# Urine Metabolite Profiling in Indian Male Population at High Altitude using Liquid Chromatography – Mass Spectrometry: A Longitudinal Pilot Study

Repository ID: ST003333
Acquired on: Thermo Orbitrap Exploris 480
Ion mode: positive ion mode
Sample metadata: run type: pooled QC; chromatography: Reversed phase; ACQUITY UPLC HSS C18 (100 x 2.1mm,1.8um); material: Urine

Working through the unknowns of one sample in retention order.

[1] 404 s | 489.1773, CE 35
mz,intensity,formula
77.0402,2,
141.0187,3,
144.0809,3,
170.0601,100,C11H8NO+
171.0636,9,
203.0812,3,
219.1378,3,
245.0920,3,
366.8467,2,
378.1522,5,
379.1544,2,
435.0749,2,
458.2444,2,
Annotation: Best ion formula, uncertain: C26H25N4O6+. Class: Carboxylic acids and derivatives.

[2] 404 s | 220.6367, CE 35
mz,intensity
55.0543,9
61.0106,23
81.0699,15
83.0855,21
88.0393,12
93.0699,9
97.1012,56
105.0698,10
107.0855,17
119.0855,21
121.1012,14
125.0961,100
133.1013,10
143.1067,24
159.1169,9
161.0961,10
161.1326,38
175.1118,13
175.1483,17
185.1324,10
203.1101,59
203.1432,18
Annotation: Formula: undetermined. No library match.

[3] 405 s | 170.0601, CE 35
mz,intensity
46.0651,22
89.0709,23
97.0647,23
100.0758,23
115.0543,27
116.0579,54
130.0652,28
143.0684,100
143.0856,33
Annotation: The ion is C11H8NO+. A better scan would help confirm this. Much of the strong signal is not assigned to this ion.

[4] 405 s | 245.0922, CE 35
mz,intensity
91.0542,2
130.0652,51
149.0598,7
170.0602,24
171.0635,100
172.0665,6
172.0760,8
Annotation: The ion is C13H13N2O3+. A better scan would help confirm this. Much of the strong signal is not assigned to this ion.

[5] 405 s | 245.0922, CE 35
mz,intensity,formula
170.0601,100,C11H8NO+ loss of C2H5NO2
171.0636,12,
Annotation: Best ion formula, uncertain: C13H13N2O3+.
Chance of each structure for C13H12N2O3 [M+H]+: Indolyl-3-acryloylglycine, O=C(O)CNC(=O)C=Cc1c[nH]c2ccccc12: 0.11; none of these: 0.89

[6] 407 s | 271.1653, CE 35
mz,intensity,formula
55.0542,11,C4H7+
56.0576,4,
83.0604,11,C4H7N2+ loss of C9H16O4
83.0856,4,C6H11+ loss of C7H12N2O4
84.0444,24,C4H6NO+ loss of C9H17NO3
84.0638,4,
85.0478,13,
97.1012,21,C7H13+ loss of C6H10N2O4
98.1045,18,
101.0709,21,C4H9N2O+ loss of C9H14O3
102.0743,8,
125.0961,21,C8H13O+ loss of C5H10N2O3
126.0994,25,
129.0659,25,C5H9N2O2+ loss of C8H14O2
130.0499,100,C5H8NO3+ loss of C8H15NO
130.0691,16,
131.0532,61,
132.0539,7,
142.1224,7,C8H16NO+ loss of C5H7NO3
143.1260,11,
147.0764,40,C5H11N2O3+ loss of C8H12O
148.0798,27,
Annotation: Tentatively the lipid FA 8:1 amide of glutamine (C13H22N2O4, [M+H]+).

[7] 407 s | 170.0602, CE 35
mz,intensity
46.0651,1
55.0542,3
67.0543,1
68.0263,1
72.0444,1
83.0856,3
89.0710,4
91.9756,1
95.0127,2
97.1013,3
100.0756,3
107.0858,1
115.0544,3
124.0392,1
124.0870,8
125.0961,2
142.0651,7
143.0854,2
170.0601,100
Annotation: The ion is C11H8NO+. A better scan would help confirm this.

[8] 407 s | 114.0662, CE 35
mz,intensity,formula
44.0495,13,C2H6N+ loss of C2H2N2O
45.0528,1,
70.0652,1,
86.0713,7,C3H8N3+ loss of CO
114.0662,100,C4H8N3O+ precursor
Annotation: Likely formula C4H7N3O ([M+H]+, ion C4H8N3O+).
Chance of each structure for C4H7N3O [M+H]+: Creatinine, Cn1cc(O)nc1N: 0.20; none of these: 0.80

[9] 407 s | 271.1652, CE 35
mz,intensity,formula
55.0542,11,C4H7+
56.0577,4,
83.0604,10,C4H7N2+ loss of C9H16O4
83.0856,5,C6H11+ loss of C7H12N2O4
84.0444,27,C4H6NO+ loss of C9H17NO3
84.0639,3,
85.0479,9,
97.1011,20,C7H13+ loss of C6H10N2O4
98.1045,13,
101.0709,20,C4H9N2O+ loss of C9H14O3
102.0744,10,
125.0960,20,C8H13O+ loss of C5H10N2O3
126.0994,21,
129.0659,23,C5H9N2O2+ loss of C8H14O2
130.0499,100,C5H8NO3+ loss of C8H15NO
130.0691,13,
131.0532,61,
132.0540,8,
142.1226,9,C8H16NO+ loss of C5H7NO3
143.1261,10,
147.0765,33,C5H11N2O3+ loss of C8H12O
148.0798,25,
Annotation: Tentatively the lipid FA 8:1 amide of glutamine (C13H22N2O4, [M+H]+).

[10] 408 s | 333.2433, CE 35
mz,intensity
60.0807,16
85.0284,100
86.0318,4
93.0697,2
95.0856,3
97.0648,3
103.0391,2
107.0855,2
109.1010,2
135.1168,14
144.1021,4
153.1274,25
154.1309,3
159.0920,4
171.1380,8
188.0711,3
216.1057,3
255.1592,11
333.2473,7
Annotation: Small ions: 171.1380 C10H19O2+, 153.1274 C10H17O+, 135.1168 C10H15+, 85.0284 C4H5O2+, 60.0807 C3H10N+. Formula: undetermined. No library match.

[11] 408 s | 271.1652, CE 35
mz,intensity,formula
55.0543,13,C4H7+
56.0577,5,
83.0605,9,C4H7N2+ loss of C9H16O4
83.0856,6,C6H11+ loss of C7H12N2O4
84.0444,22,C4H6NO+ loss of C9H17NO3
84.0637,5,
85.0478,9,
97.1012,18,C7H13+ loss of C6H10N2O4
98.1046,18,
101.0709,21,C4H9N2O+ loss of C9H14O3
102.0744,10,
125.0961,22,C8H13O+ loss of C5H10N2O3
126.0995,27,
129.0660,22,C5H9N2O2+ loss of C8H14O2
130.0499,100,C5H8NO3+ loss of C8H15NO
130.0691,18,
131.0532,67,
132.0544,7,
142.1227,8,C8H16NO+ loss of C5H7NO3
143.1261,11,
147.0766,49,C5H11N2O3+ loss of C8H12O
148.0799,28,
Annotation: Tentatively the lipid FA 8:1 amide of glutamine (C13H22N2O4, [M+H]+).

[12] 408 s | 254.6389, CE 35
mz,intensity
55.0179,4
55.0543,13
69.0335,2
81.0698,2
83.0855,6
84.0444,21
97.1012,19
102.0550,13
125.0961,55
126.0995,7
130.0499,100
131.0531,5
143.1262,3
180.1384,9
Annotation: Formula: undetermined. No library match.

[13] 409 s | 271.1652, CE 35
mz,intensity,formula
55.0543,15,C4H7+
83.0603,13,C4H7N2+ loss of C9H16O4
84.0443,26,C4H6NO+ loss of C9H17NO3
84.0637,6,
85.0478,12,
97.1012,26,C7H13+ loss of C6H10N2O4
98.1045,16,
101.0710,22,C4H9N2O+ loss of C9H14O3
102.0745,10,
125.0961,23,C8H13O+ loss of C5H10N2O3
126.0996,25,
129.0659,27,C5H9N2O2+ loss of C8H14O2
130.0499,100,C5H8NO3+ loss of C8H15NO
130.0691,17,
131.0532,65,
132.0543,7,
142.1226,8,C8H16NO+ loss of C5H7NO3
143.1261,13,
147.0765,47,C5H11N2O3+ loss of C8H12O
148.0731,4,
148.0798,29,
255.1422,4,
Annotation: Tentatively the lipid FA 8:1 amide of glutamine (C13H22N2O4, [M+H]+).

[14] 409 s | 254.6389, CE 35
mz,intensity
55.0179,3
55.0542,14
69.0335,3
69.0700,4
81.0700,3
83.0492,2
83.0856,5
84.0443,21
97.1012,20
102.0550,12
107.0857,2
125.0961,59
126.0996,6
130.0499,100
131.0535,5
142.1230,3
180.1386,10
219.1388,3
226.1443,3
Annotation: Formula: undetermined. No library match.

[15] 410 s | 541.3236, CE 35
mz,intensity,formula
114.0663,100,C4H8N3O+
126.0220,39,
130.0501,45,C5H8NO3+
139.1113,17,C9H15O+
147.0762,22,C5H11N2O3+
148.1117,13,C10H14N+
159.1507,18,
194.1450,14,
236.0008,15,
269.1886,15,C17H23N3+•
331.2265,28,C21H31O3+
355.9725,18,
478.4896,14,
Annotation: Tentatively the lipid FA 8:1 amide of glutamine (C13H22N2O4, [2M+H]+). This ion alone may not settle the call.

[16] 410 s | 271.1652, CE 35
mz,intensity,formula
55.0542,12,C4H7+
56.0576,5,
83.0604,8,C4H7N2+ loss of C9H16O4
83.0855,6,C6H11+ loss of C7H12N2O4
84.0444,25,C4H6NO+ loss of C9H17NO3
85.0478,9,
97.1012,20,C7H13+ loss of C6H10N2O4
98.1046,19,
101.0710,21,C4H9N2O+ loss of C9H14O3
102.0550,4,
102.0743,10,
125.0961,21,C8H13O+ loss of C5H10N2O3
126.0995,23,
129.0659,27,C5H9N2O2+ loss of C8H14O2
130.0499,100,C5H8NO3+ loss of C8H15NO
131.0532,61,
132.0541,5,
142.1227,8,C8H16NO+ loss of C5H7NO3
143.1259,11,
147.0764,46,C5H11N2O3+ loss of C8H12O
148.0731,4,
148.0799,28,
Annotation: Tentatively the lipid FA 8:1 amide of glutamine (C13H22N2O4, [M+H]+).

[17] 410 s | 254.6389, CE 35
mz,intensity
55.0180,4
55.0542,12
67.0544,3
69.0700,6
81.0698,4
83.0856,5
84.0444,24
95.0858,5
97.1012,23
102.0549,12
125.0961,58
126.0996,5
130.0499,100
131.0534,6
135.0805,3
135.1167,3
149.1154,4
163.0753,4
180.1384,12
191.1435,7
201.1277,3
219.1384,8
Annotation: Formula: undetermined. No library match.

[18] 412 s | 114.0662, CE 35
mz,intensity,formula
44.0495,12,C2H6N+ loss of C2H2N2O
72.0444,1,C3H6NO+ loss of CH2N2
86.0713,6,C3H8N3+ loss of CO
114.0662,100,C4H8N3O+ precursor
Annotation: Likely formula C4H7N3O ([M+H]+, ion C4H8N3O+).
Chance of each structure for C4H7N3O [M+H]+: Creatinine, CN1CC(=O)NC1=N: 0.36; none of these: 0.64

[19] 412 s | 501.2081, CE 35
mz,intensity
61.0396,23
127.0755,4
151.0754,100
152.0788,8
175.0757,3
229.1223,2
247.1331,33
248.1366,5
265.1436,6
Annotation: Ranked ion formulas (unconfirmed): C22H33N2O11+ (score 0.81, explains 100%). Assuming C22H33N2O11+: main product ions: 265.1436 C15H21O4+, 247.1331 C15H19O3+, 151.0754 C9H11O2+, 127.0755 C7H11O2+. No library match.

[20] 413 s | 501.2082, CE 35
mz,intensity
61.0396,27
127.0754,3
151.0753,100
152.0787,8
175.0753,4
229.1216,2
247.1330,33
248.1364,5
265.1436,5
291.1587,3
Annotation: Ranked ion formulas (unconfirmed): C22H33N2O11+ (score 0.74, explains 88%). Assuming C22H33N2O11+: fragments: 265.1436 C15H21O4+, 247.1330 C15H19O3+, 175.0753 C11H11O2+, 151.0753 C9H11O2+. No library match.

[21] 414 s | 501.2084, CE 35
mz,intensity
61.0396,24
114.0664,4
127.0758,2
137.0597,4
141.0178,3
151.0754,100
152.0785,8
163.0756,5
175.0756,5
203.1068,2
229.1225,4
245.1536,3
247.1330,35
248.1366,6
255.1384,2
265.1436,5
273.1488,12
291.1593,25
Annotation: Ranked ion formulas (unconfirmed): C22H33N2O11+ (score 0.68, explains 87%). Assuming C22H33N2O11+: peaks explained: 291.1593 C17H23O4+, 273.1488 C17H21O3+, 265.1436 C15H21O4+, 247.1330 C15H19O3+, 229.1225 C15H17O2+, 175.0756 C11H11O2+, 163.0756 C10H11O2+, 151.0754 C9H11O2+, 137.0597 C8H9O2+. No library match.

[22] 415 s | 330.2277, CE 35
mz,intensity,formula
59.0491,3,
60.0808,22,C3H10N+
67.0542,13,C5H7+
81.0700,4,C6H9+
83.0857,2,
85.0284,33,C4H5O2+
109.1012,100,C8H13+
110.1046,7,
123.1170,8,C9H15+
127.1117,76,C8H15O+
128.1151,9,
133.1010,4,
141.1274,5,C9H17O+ loss of C8H15NO4
144.1020,8,C7H14NO2+ loss of C10H18O3
145.0500,3,
153.8204,2,
169.1225,7,C10H17O2+ loss of C7H15NO3
171.9715,2,
187.1331,3,
271.1544,10,C14H23O5+ loss of C3H9N
330.2278,70,C17H32NO5+ precursor
Annotation: Likely formula C17H31NO5 ([M+H]+, ion C17H32NO5+).
